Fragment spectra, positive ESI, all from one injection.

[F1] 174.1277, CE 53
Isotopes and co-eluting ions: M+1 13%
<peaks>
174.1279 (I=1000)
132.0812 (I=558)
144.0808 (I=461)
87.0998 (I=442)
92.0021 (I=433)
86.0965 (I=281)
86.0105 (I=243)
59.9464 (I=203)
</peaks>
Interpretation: Best ion formula, uncertain: C12H16N+. RT = 32.9 min

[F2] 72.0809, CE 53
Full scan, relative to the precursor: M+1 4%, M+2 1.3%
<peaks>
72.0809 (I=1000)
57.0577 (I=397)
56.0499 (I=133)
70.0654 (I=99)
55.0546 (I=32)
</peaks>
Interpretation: The ion is C4H10N+. RT = 32.9 min.
Annotated peaks: 72.0809: C4H10N+ (precursor); 56.0499: C3H6N+; 55.0546: C4H7+

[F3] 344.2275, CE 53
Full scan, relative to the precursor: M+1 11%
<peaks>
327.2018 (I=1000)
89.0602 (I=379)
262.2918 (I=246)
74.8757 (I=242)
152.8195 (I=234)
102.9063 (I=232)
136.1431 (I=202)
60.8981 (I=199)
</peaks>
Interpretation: Likely heptaethylene glycol, OCCOCCOCCOCCOCCOCCOCCO (C14H30O8, [M+NH4]+). This scan alone may not settle the call. RT = 32.8 min.
Candidates for C14H30O8 [M+NH4]+, with the chance of each: heptaethylene glycol, OCCOCCOCCOCCOCCOCCOCCO, p=0.88; something else, p=0.12
Annotated peaks: 327.2018: C14H31O8+; 89.0602: C4H9O2+ (piece *CCOCCO)

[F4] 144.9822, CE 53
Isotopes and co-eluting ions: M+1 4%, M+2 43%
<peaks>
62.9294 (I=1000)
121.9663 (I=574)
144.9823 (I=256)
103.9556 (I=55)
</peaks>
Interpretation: Likely inorganic or metal-containing ion. RT = 32.8 min

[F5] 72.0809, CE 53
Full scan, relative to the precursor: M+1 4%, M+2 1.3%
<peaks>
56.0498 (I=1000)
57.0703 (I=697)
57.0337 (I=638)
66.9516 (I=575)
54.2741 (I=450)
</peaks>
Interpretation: Best ion formula, uncertain: C4H10N+. RT = 32.9 min

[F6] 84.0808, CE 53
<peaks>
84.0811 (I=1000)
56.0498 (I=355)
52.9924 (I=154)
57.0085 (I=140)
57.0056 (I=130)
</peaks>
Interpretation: C5H10N+; most likely C5H9N as [M+H]+. No structure assigned. The spectrum may be mixed. RT = 33.0 min

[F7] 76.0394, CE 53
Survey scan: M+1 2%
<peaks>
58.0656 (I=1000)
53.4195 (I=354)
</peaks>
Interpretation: Best ion formula, uncertain: C2H6NO2+. This scan alone may not settle the call. Some main peaks are unassigned, so the spectrum may be mixed. RT = 32.8 min

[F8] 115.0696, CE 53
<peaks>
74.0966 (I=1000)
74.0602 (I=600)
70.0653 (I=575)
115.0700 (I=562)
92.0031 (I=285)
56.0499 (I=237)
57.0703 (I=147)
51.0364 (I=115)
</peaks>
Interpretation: Best ion formula, uncertain: C4H8N3O+. What was isolated is the M+1 isotope of that ion. RT = 32.7 min

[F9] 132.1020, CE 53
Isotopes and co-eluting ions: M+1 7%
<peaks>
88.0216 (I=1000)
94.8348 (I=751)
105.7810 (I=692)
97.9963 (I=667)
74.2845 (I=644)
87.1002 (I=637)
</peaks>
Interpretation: The ion is C6H14NO2+. Some main peaks are unassigned, so the spectrum may be mixed. RT = 33.0 min

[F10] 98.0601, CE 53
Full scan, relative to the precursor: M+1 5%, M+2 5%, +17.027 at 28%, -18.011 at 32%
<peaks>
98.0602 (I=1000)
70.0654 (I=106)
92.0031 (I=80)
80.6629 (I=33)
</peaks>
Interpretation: Best ion formula, uncertain: C5H8NO+. This scan alone may not settle the call. RT = 33.0 min

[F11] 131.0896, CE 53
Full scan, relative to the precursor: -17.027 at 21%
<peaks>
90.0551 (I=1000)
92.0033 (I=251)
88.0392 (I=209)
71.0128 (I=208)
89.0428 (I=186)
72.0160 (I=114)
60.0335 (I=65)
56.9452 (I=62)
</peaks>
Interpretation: C6H12NO2+; most likely C6H11NO2 as [M+H]+. No structure assigned. What was isolated is the M+1 isotope of that ion. RT = 32.8 min

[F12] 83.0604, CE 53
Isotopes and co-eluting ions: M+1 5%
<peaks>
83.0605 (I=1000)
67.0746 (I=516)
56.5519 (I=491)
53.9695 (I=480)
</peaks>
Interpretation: The ion is C4H7N2+. This scan alone may not settle the call. RT = 32.8 min

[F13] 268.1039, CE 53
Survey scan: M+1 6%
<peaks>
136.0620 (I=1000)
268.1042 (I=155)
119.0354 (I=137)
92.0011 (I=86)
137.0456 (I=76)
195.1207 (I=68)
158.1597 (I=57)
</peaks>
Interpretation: Likely Adenosine, Nc1ncnc2c1ncn2C1OC(CO)C(O)C1O (C10H13N5O4, [M+H]+). Class: Purine nucleosides. RT = 33.0 min.
Candidates for C10H13N5O4 [M+H]+, with the chance of each: Adenosine, Nc1ncnc2c1ncn2C1OC(CO)C(O)C1O, p=0.83; something else, p=0.17
Annotated peaks: 268.1042: C10H14N5O4+ (precursor); 137.0456: C5H5N4O+; 136.0620: C5H6N5+ protonated adenine; 119.0354: C5H3N4+

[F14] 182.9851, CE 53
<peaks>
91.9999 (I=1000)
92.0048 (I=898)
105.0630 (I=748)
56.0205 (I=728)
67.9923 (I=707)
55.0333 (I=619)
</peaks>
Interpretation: Likely inorganic or metal-containing ion. This scan alone may not settle the call. RT = 32.9 min

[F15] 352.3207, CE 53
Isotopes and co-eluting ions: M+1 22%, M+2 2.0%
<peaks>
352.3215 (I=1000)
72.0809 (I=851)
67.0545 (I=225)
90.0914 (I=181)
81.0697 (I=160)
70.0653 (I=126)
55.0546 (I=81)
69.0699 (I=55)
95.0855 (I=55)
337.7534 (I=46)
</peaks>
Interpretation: [M+H]+ of C22H41NO2; a weak lead is 2-(dimethylamino)ethyl (9Z,12Z)-octadeca-9,12-dienoate, CCCCCC=CCC=CCCCCCCCC(=O)OCCN(C)C or something close to it. Class: Fatty Acyls. RT = 32.8 min.
Candidates for C22H41NO2 [M+H]+, with the chance of each: 2-(dimethylamino)ethyl (9Z,12Z)-octadeca-9,12-dienoate, CCCCCC=CCC=CCCCCCCCC(=O)OCCN(C)C, p=0.55; N-(1-hydroxybutan-2-yl)octadeca-9,12-dienamide, CCCCCC=CCC=CCCCCCCCC(=O)NC(CC)CO, p=0.05; something else, p=0.40
Annotated peaks: 352.3215: C22H42NO2+ (precursor); 95.0855: C7H11+; 90.0914: C4H12NO+; 81.0697: C6H9+; 72.0809: C4H10N+; 70.0653: C4H8N+; 69.0699: C5H9+; 67.0545: C5H7+; 55.0546: C4H7+

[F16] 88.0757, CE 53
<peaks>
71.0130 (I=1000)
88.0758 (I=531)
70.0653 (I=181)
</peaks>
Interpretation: C4H10NO+; most likely C4H9NO as [M+H]+. No structure assigned. Some main peaks are unassigned, so the spectrum may be mixed. The spectrum may be mixed. RT = 32.8 min

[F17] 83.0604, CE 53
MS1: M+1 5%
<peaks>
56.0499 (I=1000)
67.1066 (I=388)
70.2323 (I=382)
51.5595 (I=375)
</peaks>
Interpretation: The ion is C4H7N2+. This scan alone may not settle the call. Some main peaks are unassigned, so the spectrum may be mixed. RT = 32.8 min

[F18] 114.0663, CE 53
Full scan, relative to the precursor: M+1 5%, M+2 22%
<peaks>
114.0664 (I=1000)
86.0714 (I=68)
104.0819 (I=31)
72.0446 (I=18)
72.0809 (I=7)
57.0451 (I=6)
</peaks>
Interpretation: Likely Creatinine, CN1CC(=O)NC1=N (C4H7N3O, [M+H]+). RT = 33.0 min.
Candidates, with the chance of each: Creatinine, CN1CC(=O)NC1=N as [M+H]+, p=0.71; Creatine, CN(CC(=O)O)C(=N)N as [M+H-H2O]+, p=0.05; something else, p=0.24
Annotated peaks: 114.0664: C4H8N3O+ (precursor); 86.0714: C3H8N3+; 72.0446: C3H6NO+; 57.0451: C2H5N2+

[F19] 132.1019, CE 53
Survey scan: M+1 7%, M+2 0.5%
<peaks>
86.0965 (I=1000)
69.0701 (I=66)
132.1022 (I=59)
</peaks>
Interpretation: [M+H]+ of C6H13NO2; a weak lead is Isoleucine, CCC(C)C(N)C(=O)O or something close to it. Class: Carboxylic acids and derivatives. RT = 32.9 min.
Candidates for C6H13NO2 [M+H]+, with the chance of each: Isoleucine, CCC(C)C(N)C(=O)O, p=0.26; Leucine, CC(C)CC(N)C(=O)O, p=0.09; Norleucine, CCCCC(N)C(=O)O, p=0.03; something else, p=0.62
Annotated peaks: 132.1022: C6H14NO2+ (precursor); 86.0965: C5H12N+; 69.0701: C5H9+

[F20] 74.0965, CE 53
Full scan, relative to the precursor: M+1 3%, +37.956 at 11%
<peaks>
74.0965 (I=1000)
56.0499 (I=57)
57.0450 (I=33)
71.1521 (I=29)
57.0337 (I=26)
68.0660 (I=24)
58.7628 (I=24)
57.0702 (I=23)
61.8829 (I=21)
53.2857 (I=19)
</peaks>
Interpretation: The ion is C4H12N+. RT = 32.9 min

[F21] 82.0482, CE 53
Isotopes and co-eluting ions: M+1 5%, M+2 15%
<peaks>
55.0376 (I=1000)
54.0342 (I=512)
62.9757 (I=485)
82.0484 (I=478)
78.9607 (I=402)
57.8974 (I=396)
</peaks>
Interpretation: The ion is C4H5N2+. What was isolated is the M+1 isotope of that ion. RT = 32.9 min

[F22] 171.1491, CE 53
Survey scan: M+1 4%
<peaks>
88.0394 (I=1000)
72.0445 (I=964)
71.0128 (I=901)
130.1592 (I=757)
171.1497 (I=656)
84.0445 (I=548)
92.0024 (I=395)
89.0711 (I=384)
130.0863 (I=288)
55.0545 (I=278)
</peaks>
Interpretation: The ion is C9H19N2O+. This scan alone may not settle the call. Some main peaks are unassigned, so the spectrum may be mixed. RT = 32.9 min

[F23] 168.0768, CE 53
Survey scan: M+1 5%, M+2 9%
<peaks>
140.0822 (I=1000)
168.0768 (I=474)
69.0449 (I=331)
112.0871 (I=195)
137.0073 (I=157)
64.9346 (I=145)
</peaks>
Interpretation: C7H10N3O2+; most likely C7H9N3O2 as [M+H]+. No structure assigned. RT = 32.8 min.
Candidates for C7H9N3O2 [M+H]+, with the chance of each: (2,4,6-triaminophenyl) formate, Nc1cc(N)c(OC=O)c(N)c1, p=0.07; 6-amino-3-methyl-1,5-dihydropyrrolo[2,3-b][1,4]oxazin-2-one, CC1Oc2[nH]c(N)cc2NC1=O, p=0.04; something else, p=0.89
Annotated peaks: 168.0768: C7H10N3O2+ (precursor); 140.0822: C6H10N3O+; 112.0871: C5H10N3+; 69.0449: C3H5N2+

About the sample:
Organism or sample type: Mus musculus
MS platform: Thermo Q Exactive Orbitrap
Dose: 3 µg per mouse
Material: duodenum intestinal content
Time: 4 h after injection
Treatment: intracerebroventricular leptin
Sample: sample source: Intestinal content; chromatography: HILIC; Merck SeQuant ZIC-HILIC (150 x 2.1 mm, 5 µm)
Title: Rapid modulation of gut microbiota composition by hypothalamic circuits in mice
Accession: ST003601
